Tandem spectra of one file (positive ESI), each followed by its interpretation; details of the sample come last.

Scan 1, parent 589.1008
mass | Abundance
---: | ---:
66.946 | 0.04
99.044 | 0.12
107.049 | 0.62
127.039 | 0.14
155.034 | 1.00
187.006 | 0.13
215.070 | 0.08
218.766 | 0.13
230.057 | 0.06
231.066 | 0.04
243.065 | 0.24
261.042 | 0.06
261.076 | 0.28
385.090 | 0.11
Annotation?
Low-mass fragments fit 127.039 C6H7O3+, 107.049 C7H7O+, 99.044 C5H7O2+. Retention time: 480 s.

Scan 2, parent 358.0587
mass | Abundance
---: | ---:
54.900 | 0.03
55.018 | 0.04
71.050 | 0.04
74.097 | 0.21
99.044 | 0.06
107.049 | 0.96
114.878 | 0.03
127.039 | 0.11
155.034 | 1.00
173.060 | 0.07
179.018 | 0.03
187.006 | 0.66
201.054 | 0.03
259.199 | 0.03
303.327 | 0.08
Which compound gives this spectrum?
Tentative formulas, best first: C17H13ClN3O4+, score 0.40. Low-mass fragments fit 107.049 C7H7O+, 99.044 C5H7O2+, 74.097 C4H12N+. Retention time: 480 s.

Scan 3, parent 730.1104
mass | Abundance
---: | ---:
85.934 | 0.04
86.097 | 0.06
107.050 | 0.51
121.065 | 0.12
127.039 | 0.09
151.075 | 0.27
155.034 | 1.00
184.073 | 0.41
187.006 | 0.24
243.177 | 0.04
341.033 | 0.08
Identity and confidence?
Low-mass fragments fit 127.039 C6H7O3+, 107.050 C7H7O+, 86.097 C5H12N+. Retention time: 480 s.

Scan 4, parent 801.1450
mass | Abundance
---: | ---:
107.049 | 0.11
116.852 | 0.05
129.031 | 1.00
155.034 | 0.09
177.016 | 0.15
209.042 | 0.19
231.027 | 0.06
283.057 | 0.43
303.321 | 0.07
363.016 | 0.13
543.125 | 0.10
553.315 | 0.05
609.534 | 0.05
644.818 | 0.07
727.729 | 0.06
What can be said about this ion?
Low-mass fragments fit 155.034 C7H7O4+, 107.049 C7H7O+. Retention time: 480 s.

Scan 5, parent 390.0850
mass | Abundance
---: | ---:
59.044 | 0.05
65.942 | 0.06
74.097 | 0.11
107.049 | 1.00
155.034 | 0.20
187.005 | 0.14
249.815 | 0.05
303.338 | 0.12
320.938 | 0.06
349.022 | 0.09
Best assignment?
Losses from the precursor: C8H13NO5 to 187.005. Low-mass fragments fit 107.049 C7H7O+, 74.097 C4H12N+. Retention time: 481 s.

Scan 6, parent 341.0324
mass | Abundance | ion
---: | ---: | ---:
55.019 | 0.03 | 
71.050 | 0.07 | C4H7O+
84.021 | 0.03 | 
99.044 | 0.14 | C5H7O2+
107.049 | 1.00 | C7H7O+
127.039 | 0.13 | C6H7O3+
145.065 | 0.03 | 
155.034 | 0.52 | C7H7O4+
173.060 | 0.05 | C11H9O2+
187.006 | 0.24 | C7H7O4S+
What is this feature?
Best ion formula, uncertain: C14H13O8S+. (p = 0.65). Retention time: 483 s.
Ranked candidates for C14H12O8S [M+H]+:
O=C(O)c1cc(CCc2ccc(OS(=O)(=O)O)cc2)cc(=O)o1 (in silico) 0.07
O=C(Cc1ccc(OS(=O)(=O)O)cc1)c1c(O)cc(O)cc1O (in silico) 0.04
not listed 0.89

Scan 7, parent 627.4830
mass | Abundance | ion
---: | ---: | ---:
55.055 | 0.15 | C4H7+
67.055 | 0.58 | C5H7+
69.070 | 0.21 | C5H9+
71.050 | 0.13 | C4H7O+
79.055 | 0.31 | C6H7+
81.070 | 0.95 | C6H9+
83.086 | 0.20 | C6H11+
91.055 | 0.23 | C7H7+
93.070 | 0.47 | C7H9+
95.086 | 1.00 | C7H11+
97.065 | 0.12 | C6H9O+
105.070 | 0.46 | C8H9+
107.086 | 0.36 | C8H11+
109.101 | 0.51 | C8H13+
117.071 | 0.12 | C9H9+
119.086 | 0.28 | C9H11+
121.101 | 0.66 | C9H13+
123.117 | 0.23 | C9H15+
125.060 | 0.14 | C7H9O2+
131.086 | 0.30 | C10H11+
133.101 | 0.36 | C10H13+
135.117 | 0.52 | C10H15+
145.101 | 0.32 | C11H13+
147.117 | 0.28 | C11H15+
149.132 | 0.30 | C11H17+
151.075 | 0.16 | C9H11O2+
157.101 | 0.13 | C12H13+
159.117 | 0.22 | C12H15+
161.132 | 0.29 | C12H17+
163.148 | 0.15 | C12H19+
171.117 | 0.17 | C13H15+
173.133 | 0.13 | C13H17+
175.148 | 0.16 | C13H19+
185.132 | 0.12 | C14H17+
369.353 | 0.14 | 
519.423 | 0.15 | 
Which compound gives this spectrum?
C36H67O8+; most likely C36H66O8 as [M+H]+. No structure assigned. (p = 0.83). Retention time: 488 s.

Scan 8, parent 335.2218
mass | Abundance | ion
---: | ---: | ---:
81.070 | 0.07 | C6H9+
95.086 | 0.08 | C7H11+
109.102 | 0.14 | C8H13+
121.101 | 0.19 | C9H13+
123.117 | 0.07 | C9H15+
147.117 | 0.16 | C11H15+
161.133 | 0.06 | C12H17+
169.123 | 0.08 | C10H17O2+
171.116 | 0.07 | C13H15+
173.096 | 0.35 | C12H13O+
173.132 | 0.08 | C13H17+
175.112 | 0.11 | C12H15O+
207.138 | 0.06 | C13H19O2+
215.143 | 0.13 | C15H19O+
219.102 | 0.43 | C13H15O3+
237.049 | 0.06 | 
243.211 | 0.12 | C18H27+
253.194 | 0.06 | 
267.249 | 0.06 | 
271.174 | 0.11 | 
271.205 | 1.00 | 
289.216 | 0.35 | C19H29O2+
Which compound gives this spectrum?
C20H31O4+; most likely C20H30O4 as [M+H]+. No structure assigned. (p = 0.86). Retention time: 493 s.

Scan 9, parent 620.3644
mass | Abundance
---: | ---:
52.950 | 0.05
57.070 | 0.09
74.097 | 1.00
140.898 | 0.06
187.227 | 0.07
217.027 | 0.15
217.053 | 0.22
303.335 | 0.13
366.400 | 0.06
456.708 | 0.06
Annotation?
Low-mass fragments fit 74.097 C4H12N+, 57.070 C4H9+. Retention time: 495 s.

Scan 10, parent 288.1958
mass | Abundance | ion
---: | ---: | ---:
91.055 | 0.05 | C7H7+
117.071 | 0.04 | C9H9+
119.086 | 0.08 | C9H11+
131.085 | 0.09 | 
133.101 | 0.04 | C10H13+
145.101 | 0.08 | C11H13+
187.148 | 0.05 | C14H19+
205.122 | 0.12 | C13H17O2+
211.148 | 0.05 | 
217.058 | 0.09 | 
217.084 | 0.19 | 
247.169 | 0.32 | C16H23O2+
288.195 | 1.00 | precursor
Annotation?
Best ion formula, uncertain: C18H26NO2+. (p = 0.87). Retention time: 516 s.

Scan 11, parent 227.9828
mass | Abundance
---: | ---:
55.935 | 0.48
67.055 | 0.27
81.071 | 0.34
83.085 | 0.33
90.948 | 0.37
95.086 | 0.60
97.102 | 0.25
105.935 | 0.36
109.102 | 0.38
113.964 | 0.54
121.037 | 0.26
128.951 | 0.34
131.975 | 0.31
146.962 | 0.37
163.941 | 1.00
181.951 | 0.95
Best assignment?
Probably not a sample metabolite as such: iron adduct ion, FeC6H8N2O4+. (p = 0.84). Retention time: 517 s.

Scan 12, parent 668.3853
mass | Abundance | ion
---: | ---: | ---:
55.055 | 0.09 | C4H7+
57.034 | 0.09 | C3H5O+
57.071 | 0.09 | C4H9+
61.029 | 0.17 | C2H5O2+
67.055 | 0.35 | C5H7+
69.071 | 0.19 | C5H9+
81.070 | 0.68 | C6H9+
83.086 | 0.13 | C6H11+
85.029 | 0.32 | C4H5O2+
91.039 | 0.49 | C3H7O3+
93.071 | 0.18 | C7H9+
95.086 | 0.73 | C7H11+
97.029 | 0.18 | C5H5O2+
97.065 | 0.09 | C6H9O+
97.101 | 0.09 | C7H13+
99.081 | 0.10 | C6H11O+
107.086 | 0.12 | C8H11+
109.101 | 0.44 | C8H13+
119.086 | 0.13 | C9H11+
121.102 | 0.35 | C9H13+
123.117 | 0.27 | C9H15+
127.039 | 0.13 | C6H7O3+
127.112 | 0.12 | C8H15O+
133.101 | 0.24 | C10H13+
135.117 | 0.32 | C10H15+
137.133 | 0.21 | C10H17+
145.050 | 0.22 | C6H9O4+
147.117 | 0.17 | C11H15+
149.133 | 0.12 | C11H17+
151.148 | 0.22 | C11H19+
161.133 | 0.23 | C12H17+
163.061 | 0.13 | C6H11O5+
217.195 | 0.97 | C16H25+
235.206 | 1.00 | C16H27O+
303.327 | 0.13 | 
309.242 | 0.67 | 
What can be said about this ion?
Best ion formula, uncertain: C31H58NO14+. Retention time: 518 s.

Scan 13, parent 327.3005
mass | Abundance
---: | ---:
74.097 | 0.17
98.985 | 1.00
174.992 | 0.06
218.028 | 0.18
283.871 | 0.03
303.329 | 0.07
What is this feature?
The ion is C19H39N2O2+. A better scan would help confirm this. Much of the strong signal is not assigned to this ion. Retention time: 523 s.

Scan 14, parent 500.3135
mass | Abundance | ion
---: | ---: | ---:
53.959 | 0.02 | 
60.081 | 0.08 | C3H10N+
74.097 | 0.05 | C4H12N+
86.097 | 0.24 | C5H12N+
104.107 | 1.00 | C5H14NO+
125.000 | 0.11 | C2H6O4P+
184.073 | 0.23 | C5H15NO4P+
193.220 | 0.03 | 
242.771 | 0.03 | 
303.327 | 0.04 | 
326.890 | 0.03 | 
500.309 | 0.04 | precursor
Best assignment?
The ion is C26H47NO6P+. Class: Glycerophospholipids. (p = 0.97). Retention time: 533 s.

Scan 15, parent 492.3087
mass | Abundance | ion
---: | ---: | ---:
74.097 | 0.11 | C4H12N+
86.097 | 0.18 | C5H12N+
184.073 | 1.00 | C5H15NO4P+
217.102 | 0.18 | C17H13+
217.129 | 0.12 | 
303.326 | 0.09 | 
345.751 | 0.06 | 
484.575 | 0.05 | 
What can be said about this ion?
Probably LPC 16:2, C24H46NO7P, as [M+H]+. (p = 0.80). Retention time: 535 s.

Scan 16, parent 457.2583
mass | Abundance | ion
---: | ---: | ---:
55.019 | 0.12 | C3H3O+
57.034 | 0.07 | C3H5O+
67.055 | 0.07 | C5H7+
69.034 | 0.05 | C4H5O+
70.066 | 0.03 | 
71.050 | 0.03 | 
74.097 | 0.05 | 
79.055 | 0.03 | 
81.070 | 0.04 | C6H9+
85.029 | 1.00 | C4H5O2+
91.055 | 0.05 | C7H7+
93.070 | 0.03 | 
95.086 | 0.05 | C7H11+
105.070 | 0.05 | C8H9+
107.086 | 0.03 | 
109.065 | 0.03 | 
116.071 | 0.05 | 
119.086 | 0.05 | C9H11+
129.070 | 0.04 | 
141.055 | 0.15 | C7H9O3+
141.068 | 0.03 | 
143.087 | 0.03 | 
147.117 | 0.05 | C11H15+
155.085 | 0.04 | C12H11+
169.101 | 0.04 | C13H13+
171.117 | 0.05 | C13H15+
183.117 | 0.06 | C14H15+
189.127 | 0.04 | 
197.133 | 0.06 | C15H17+
218.045 | 0.10 | 
239.180 | 0.04 | C18H23+
253.196 | 0.03 | 
263.180 | 0.03 | 
281.191 | 0.09 | C20H25O+
303.339 | 0.03 | 
457.254 | 0.03 | precursor
Annotation?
Best ion formula, uncertain: C27H37O6+. (p = 0.89). Retention time: 547 s.

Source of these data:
Source given for the study: environmental samples
Instrument: Q Exactive HF
Preparation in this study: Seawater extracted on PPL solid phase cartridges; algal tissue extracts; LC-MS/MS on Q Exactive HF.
This injection: material: algal tissue extract; setting: kelp forest site 1
Study: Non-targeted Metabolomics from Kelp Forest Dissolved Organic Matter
